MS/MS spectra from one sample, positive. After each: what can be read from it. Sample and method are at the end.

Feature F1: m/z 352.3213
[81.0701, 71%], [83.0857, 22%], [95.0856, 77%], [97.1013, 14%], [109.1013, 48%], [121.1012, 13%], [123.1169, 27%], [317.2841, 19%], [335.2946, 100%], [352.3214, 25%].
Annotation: Losses from the precursor: NH3 to 335.2946, H2O + NH3 to 317.2841. Fragment formulas: 335.2946 C22H39O2+, 123.1169 C9H15+, 109.1013 C8H13+, 95.0856 C7H11+, 83.0857 C6H11+, 81.0701 C6H9+. A weak lead: FA 22:3, C22H38O2, [M+NH4]+. RT = 11.0 min

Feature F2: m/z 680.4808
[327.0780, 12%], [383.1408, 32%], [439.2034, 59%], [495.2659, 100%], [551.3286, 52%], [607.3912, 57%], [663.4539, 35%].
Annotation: Losses from the precursor: NH3 to 663.4539. [M+NH4]+ of C42H63O4P, probably Tris(2,4-di-tert-butylphenyl)phosphate, CC(C)(C)c1ccc(OP(=O)(Oc2ccc(C(C)(C)C)cc2C(C)(C)C)Oc2ccc(C(C)(C)C)cc2C(C)(C)C)c(C(C)(C)C)c1. Class: Organic phosphoric acids and derivatives. RT = 11.0 min.
Ranked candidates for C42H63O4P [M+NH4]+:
  0.84 Tris(2,4-di-tert-butylphenyl)phosphate, CC(C)(C)c1ccc(OP(=O)(Oc2ccc(C(C)(C)C)cc2C(C)(C)C)Oc2ccc(C(C)(C)C)cc2C(C)(C)C)c(C(C)(C)C)c1
  0.16 none of these

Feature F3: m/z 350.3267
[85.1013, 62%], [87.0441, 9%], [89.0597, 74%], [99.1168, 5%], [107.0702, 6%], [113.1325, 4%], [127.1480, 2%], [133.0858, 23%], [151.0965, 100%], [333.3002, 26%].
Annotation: Losses from the precursor: NH3 to 333.3002. [M+NH4]+ of C19H40O4; a weak lead is 2-[2-(2-tridecoxyethoxy)ethoxy]ethanol, CCCCCCCCCCCCCOCCOCCOCCO or something close to it. Class: Organooxygen compounds. RT = 10.9 min.
Ranked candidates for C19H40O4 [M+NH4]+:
  0.57 2-[2-(2-tridecoxyethoxy)ethoxy]ethanol, CCCCCCCCCCCCCOCCOCCOCCO
  0.43 none of these

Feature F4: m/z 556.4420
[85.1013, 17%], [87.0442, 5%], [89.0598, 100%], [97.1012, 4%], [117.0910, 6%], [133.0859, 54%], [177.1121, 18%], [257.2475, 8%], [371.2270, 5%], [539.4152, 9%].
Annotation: Peaks explained: 133.0859 C6H13O3+, 89.0598 C4H9O2+. [M+NH4]+ of C28H58O9; a weak lead is Octaethylene glycol monododecyl ether, CCCCCCCCCCCCOCCOCCOCCOCCOCCOCCOCCOCCO or something close to it. RT = 10.9 min.
Ranked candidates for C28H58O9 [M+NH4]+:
  0.41 Octaethylene glycol monododecyl ether, CCCCCCCCCCCCOCCOCCOCCOCCOCCOCCOCCOCCO
  0.59 none of these

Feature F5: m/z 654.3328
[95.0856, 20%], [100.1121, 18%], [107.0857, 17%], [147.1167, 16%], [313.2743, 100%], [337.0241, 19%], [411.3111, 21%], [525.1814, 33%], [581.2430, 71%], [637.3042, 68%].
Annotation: [M+NH4]+ of C33H50O8P2; best candidate, uncertain: CC(C)(C)c1ccc(OP2(=O)OCC3(CO2)COP(=O)(Oc2ccc(C(C)(C)C)cc2C(C)(C)C)OC3)c(C(C)(C)C)c1. A better scan would help confirm this. RT = 11.1 min.
Ranked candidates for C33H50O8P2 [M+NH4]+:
  0.60 CC(C)(C)c1ccc(OP2(=O)OCC3(CO2)COP(=O)(Oc2ccc(C(C)(C)C)cc2C(C)(C)C)OC3)c(C(C)(C)C)c1
  0.40 none of these

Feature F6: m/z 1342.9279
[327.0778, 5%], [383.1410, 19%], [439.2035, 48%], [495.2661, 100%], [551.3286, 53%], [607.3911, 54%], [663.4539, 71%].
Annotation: Ion formula probably C84H130NO8P2+. This ion alone may not settle the call. Much of the strong signal is not assigned to this ion. RT = 11.1 min

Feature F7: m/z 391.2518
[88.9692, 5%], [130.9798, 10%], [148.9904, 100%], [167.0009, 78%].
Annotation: Fragment formulas: 167.0009 C4H7O5S+, 148.9904 C4H5O4S+, 130.9798 C4H3O3S+. Likely formula C20H38O5S ([M+H]+, ion C20H39O5S+). RT = 11.0 min.
Ranked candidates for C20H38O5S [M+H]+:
  0.13 CCCCC(CC)COC(=O)CS(=O)CC(=O)OCC(CC)CCCC (in silico)
  0.04 bis(2-ethylhexyl) 2-hydroxysulfanylbutanedioate, CCCCC(CC)COC(=O)CC(SO)C(=O)OCC(CC)CCCC
  0.83 none of these

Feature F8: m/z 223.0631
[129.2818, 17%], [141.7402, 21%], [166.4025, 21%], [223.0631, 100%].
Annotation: Likely siloxane background ion. A better scan would help confirm this. RT = 11.2 min

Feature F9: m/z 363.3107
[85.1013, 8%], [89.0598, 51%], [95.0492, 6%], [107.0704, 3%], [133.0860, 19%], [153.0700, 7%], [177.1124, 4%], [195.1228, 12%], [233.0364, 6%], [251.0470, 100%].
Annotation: Fragment formulas: 195.1228 C8H19O5+, 95.0492 C6H7O+, 85.1013 C6H13+. The ion is C20H43O5+. Much of the strong signal is not assigned to this ion. RT = 10.9 min

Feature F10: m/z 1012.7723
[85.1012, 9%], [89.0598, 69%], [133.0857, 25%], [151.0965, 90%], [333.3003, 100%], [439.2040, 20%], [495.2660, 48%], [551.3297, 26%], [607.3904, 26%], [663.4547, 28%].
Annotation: By mass alone: 151.0965 C6H15O4+, 133.0857 C6H13O3+, 89.0598 C4H9O2+, 85.1012 C6H13+. Commonly read as 133.0857 (polyethylene glycol unit), 89.0598 (polyethylene glycol unit), though other structures fit. RT = 11.2 min

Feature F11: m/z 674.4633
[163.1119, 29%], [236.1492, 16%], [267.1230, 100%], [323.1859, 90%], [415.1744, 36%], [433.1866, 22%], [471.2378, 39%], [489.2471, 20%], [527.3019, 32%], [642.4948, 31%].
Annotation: Fragments: 323.1859 C18H27O5+, 267.1230 C14H19O5+. [M+NH4]+ of C39H60O8, probably CC(C)(C)c1cc(CCC(=O)OCC(CO)(CO)COC(=O)CCc2cc(C(C)(C)C)c(O)c(C(C)(C)C)c2)cc(C(C)(C)C)c1O. Class: Benzene and substituted derivatives. RT = 11.0 min.
Ranked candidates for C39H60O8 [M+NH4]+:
  0.73 CC(C)(C)c1cc(CCC(=O)OCC(CO)(CO)COC(=O)CCc2cc(C(C)(C)C)c(O)c(C(C)(C)C)c2)cc(C(C)(C)C)c1O
  0.27 none of these

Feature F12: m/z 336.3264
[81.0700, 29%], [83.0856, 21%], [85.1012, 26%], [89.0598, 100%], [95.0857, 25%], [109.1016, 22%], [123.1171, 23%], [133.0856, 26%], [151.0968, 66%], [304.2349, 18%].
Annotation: Ion formula probably C22H42NO+. A better scan would help confirm this. RT = 11.0 min

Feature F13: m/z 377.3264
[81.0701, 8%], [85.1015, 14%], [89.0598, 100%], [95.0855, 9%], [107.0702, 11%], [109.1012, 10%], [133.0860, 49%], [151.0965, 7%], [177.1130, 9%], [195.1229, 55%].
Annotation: Main product ions: 195.1229 C8H19O5+, 107.0702 C4H11O3+, 85.1015 C6H13+. [M+H]+ of C21H44O5; a weak lead is 2-[2-[2-(2-tridecoxyethoxy)ethoxy]ethoxy]ethanol, CCCCCCCCCCCCCOCCOCCOCCOCCO or something close to it. Class: Organooxygen compounds. RT = 11.0 min.
Ranked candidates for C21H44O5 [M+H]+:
  0.60 2-[2-[2-(2-tridecoxyethoxy)ethoxy]ethoxy]ethanol, CCCCCCCCCCCCCOCCOCCOCCOCCO
  0.40 none of these

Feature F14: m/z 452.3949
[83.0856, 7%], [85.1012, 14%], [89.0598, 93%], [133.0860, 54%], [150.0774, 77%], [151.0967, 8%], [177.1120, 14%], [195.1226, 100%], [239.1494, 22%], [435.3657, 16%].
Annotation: Main product ions: 239.1494 C10H23O6+, 195.1226 C8H19O5+. [M+NH4]+ of C24H50O6; a weak lead is CCCCCCCCCCCCCCOCCOCCOCCOCCOCCO or something close to it. RT = 11.1 min.
Ranked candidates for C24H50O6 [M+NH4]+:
  0.36 CCCCCCCCCCCCCCOCCOCCOCCOCCOCCO
  0.64 none of these

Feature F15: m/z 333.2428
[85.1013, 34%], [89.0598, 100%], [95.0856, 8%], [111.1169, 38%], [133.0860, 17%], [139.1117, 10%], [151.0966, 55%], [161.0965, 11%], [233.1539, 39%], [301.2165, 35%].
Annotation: Losses from the precursor: CH4O to 301.2165. Fragments: 233.1539 C15H21O2+, 111.1169 C8H15+. Likely formula C21H32O3 ([M+H]+, ion C21H33O3+). RT = 11.0 min

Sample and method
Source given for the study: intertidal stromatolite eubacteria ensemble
MS platform: Q Exactive
Preparation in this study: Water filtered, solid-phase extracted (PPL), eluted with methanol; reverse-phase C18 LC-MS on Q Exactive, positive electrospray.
Site: S5
Extract: methanol (100%)
Material: pool water (dissolved organic matter)
Setting: stromatolite barrage pool
Method: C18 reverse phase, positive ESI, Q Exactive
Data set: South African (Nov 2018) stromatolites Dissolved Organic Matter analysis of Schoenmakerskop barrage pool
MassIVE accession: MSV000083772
